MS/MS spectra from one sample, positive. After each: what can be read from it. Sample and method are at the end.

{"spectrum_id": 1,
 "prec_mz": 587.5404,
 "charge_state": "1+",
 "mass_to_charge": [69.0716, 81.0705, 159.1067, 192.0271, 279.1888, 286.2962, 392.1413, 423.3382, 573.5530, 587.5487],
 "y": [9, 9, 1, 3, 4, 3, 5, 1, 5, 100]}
Tentative composition C36H72N2NaO2+. This ion alone may not settle the call. Retention time: 197 s.

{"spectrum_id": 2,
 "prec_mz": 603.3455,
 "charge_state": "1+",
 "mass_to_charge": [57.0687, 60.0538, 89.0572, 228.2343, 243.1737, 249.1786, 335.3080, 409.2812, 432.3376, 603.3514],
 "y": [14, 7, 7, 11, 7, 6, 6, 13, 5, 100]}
By mass alone: 57.0687 C4H9+. Retention time: 198 s.

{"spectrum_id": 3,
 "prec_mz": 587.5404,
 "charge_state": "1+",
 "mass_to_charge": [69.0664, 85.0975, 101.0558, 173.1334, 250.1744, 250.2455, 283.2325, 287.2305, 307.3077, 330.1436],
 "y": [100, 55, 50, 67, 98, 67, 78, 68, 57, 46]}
Tentative composition C36H72N2NaO2+. This ion alone may not settle the call. Retention time: 200 s.

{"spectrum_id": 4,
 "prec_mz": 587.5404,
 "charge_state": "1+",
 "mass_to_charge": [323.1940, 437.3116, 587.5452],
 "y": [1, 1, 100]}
Ion formula C36H72N2NaO2+; adduct and structure open. This ion alone may not settle the call. Retention time: 201 s.

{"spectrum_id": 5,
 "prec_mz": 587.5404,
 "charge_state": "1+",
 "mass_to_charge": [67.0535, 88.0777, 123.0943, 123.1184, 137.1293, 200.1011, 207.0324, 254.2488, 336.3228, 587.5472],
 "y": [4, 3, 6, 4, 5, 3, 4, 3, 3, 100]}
Tentative composition C36H72N2NaO2+. This ion alone may not settle the call. Retention time: 201 s.

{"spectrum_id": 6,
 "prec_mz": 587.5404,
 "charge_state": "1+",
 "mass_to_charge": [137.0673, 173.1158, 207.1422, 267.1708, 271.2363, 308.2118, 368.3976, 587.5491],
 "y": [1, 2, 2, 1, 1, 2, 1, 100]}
Ion C36H72N2NaO2+, likely [M+Na]+ of C36H72N2O2; structure open. This ion alone may not settle the call. Estimated probability 0.71. Retention time: 203 s.
Peak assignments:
  137.0673: C5H10N2NaO+
  587.5491: precursor

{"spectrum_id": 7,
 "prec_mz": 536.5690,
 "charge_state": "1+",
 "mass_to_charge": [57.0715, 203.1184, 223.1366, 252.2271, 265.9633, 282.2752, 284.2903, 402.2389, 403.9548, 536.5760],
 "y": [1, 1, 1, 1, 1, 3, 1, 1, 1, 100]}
Tentative composition C36H74NO+. This scan alone may not settle the call. Retention time: 204 s.

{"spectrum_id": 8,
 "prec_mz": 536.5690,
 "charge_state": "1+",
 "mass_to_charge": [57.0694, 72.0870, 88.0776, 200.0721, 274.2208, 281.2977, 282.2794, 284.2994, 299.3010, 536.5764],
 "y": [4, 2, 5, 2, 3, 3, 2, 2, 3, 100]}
Ion formula C36H74NO+; adduct and structure open. This scan alone may not settle the call. Retention time: 204 s.

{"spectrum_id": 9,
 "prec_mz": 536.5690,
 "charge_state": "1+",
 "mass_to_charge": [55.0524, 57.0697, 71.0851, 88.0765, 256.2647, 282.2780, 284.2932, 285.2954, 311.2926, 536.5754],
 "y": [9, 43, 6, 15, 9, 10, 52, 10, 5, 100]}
Ion C36H74NO+, likely [M+H]+ of C36H73NO; structure open. This scan alone may not settle the call. Estimated probability 0.90. Retention time: 204 s.
Structure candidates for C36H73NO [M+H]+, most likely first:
  N-octadecyloctadecanamide, CCCCCCCCCCCCCCCCCCNC(=O)CCCCCCCCCCCCCCCCC, p=0.27
  CCCCCCCCCCCCCCCCCCNC(=O)CCCCCCCCCCCCCCC(C)C (in silico), p=0.04
  16-methyl-N-(16-methylheptadecyl)heptadecanamide, CC(C)CCCCCCCCCCCCCCCNC(=O)CCCCCCCCCCCCCCC(C)C, p=0.04
  other, p=0.65
Peak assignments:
  57.0697: C4H9+
  71.0851: C5H11+
  88.0765: C4H10NO+
  256.2647: C16H34NO+
  282.2780: C18H36NO+
  284.2932: C18H38NO+
  536.5754: precursor

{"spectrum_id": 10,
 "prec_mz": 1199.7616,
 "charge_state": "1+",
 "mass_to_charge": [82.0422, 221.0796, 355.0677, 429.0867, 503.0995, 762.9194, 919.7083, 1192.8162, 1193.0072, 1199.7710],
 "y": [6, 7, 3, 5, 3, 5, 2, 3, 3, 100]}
Likely Antioxidant 1010, CC(C)(C)c1cc(CCC(=O)OCC(COC(=O)CCc2cc(C(C)(C)C)c(O)c(C(C)(C)C)c2)(COC(=O)CCc2cc(C(C)(C)C)c(O)c(C(C)(C)C)c2)COC(=O)CCc2cc(C(C)(C)C)c(O)c(C(C)(C)C)c2)cc(C(C)(C)C)c1O (C73H108O12, [M+Na]+). This scan alone may not settle the call. Estimated probability 0.86. Retention time: 206 s.
Structure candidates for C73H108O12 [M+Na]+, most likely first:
  Antioxidant 1010, CC(C)(C)c1cc(CCC(=O)OCC(COC(=O)CCc2cc(C(C)(C)C)c(O)c(C(C)(C)C)c2)(COC(=O)CCc2cc(C(C)(C)C)c(O)c(C(C)(C)C)c2)COC(=O)CCc2cc(C(C)(C)C)c(O)c(C(C)(C)C)c2)cc(C(C)(C)C)c1O, p=0.86
  other, p=0.14
Peak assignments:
  355.0677: C15H15O10+
  1199.7710: precursor

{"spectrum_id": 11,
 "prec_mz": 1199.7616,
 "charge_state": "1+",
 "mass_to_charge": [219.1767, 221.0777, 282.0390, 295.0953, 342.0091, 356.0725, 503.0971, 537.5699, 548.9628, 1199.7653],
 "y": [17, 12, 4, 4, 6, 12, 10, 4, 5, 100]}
Tentative composition C73H108NaO12+. This scan alone may not settle the call. Estimated probability 0.69. Retention time: 206 s.
Peak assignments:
  221.0777: C10H14NaO4+
  1199.7653: precursor

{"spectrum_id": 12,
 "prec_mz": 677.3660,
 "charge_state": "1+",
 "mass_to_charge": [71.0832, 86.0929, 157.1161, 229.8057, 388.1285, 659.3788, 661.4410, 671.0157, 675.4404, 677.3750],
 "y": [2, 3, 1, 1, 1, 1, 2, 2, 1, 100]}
Tentative composition C41H49N4O5+. This scan alone may not settle the call. Retention time: 206 s.

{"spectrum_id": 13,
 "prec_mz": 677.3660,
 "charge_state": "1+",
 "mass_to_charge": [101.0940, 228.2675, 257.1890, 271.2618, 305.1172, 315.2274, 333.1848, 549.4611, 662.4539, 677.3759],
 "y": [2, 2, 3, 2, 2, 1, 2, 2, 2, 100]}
Not annotated. Retention time: 206 s.

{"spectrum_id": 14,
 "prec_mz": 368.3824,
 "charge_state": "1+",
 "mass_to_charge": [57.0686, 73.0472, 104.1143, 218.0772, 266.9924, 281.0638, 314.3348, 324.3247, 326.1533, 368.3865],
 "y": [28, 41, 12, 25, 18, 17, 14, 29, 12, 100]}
By mass alone: 57.0686 C4H9+. Retention time: 206 s.

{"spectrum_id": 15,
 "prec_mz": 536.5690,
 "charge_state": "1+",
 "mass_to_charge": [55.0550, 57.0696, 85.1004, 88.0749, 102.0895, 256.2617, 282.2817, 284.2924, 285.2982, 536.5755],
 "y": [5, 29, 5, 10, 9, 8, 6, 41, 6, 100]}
Ion C36H74NO+, likely [M+H]+ of C36H73NO; structure open. This scan alone may not settle the call. Estimated probability 0.89. Retention time: 208 s.
Structure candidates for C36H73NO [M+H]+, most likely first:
  N-octadecyloctadecanamide, CCCCCCCCCCCCCCCCCCNC(=O)CCCCCCCCCCCCCCCCC, p=0.27
  CCCCCCCCCCCCCCCCCCNC(=O)CCCCCCCCCCCCCCC(C)C (in silico), p=0.04
  16-methyl-N-(16-methylheptadecyl)heptadecanamide, CC(C)CCCCCCCCCCCCCCCNC(=O)CCCCCCCCCCCCCCC(C)C, p=0.04
  other, p=0.65
Peak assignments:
  55.0550: C4H7+
  57.0696: C4H9+
  85.1004: C6H13+
  88.0749: C4H10NO+
  102.0895: C5H12NO+
  256.2617: C16H34NO+
  284.2924: C18H38NO+
  536.5755: precursor

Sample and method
Source: Antarctic bacteria
Mass spectrometer: Agilent QTOF
Treatment: sodium nitroprusside (SNP)
Title: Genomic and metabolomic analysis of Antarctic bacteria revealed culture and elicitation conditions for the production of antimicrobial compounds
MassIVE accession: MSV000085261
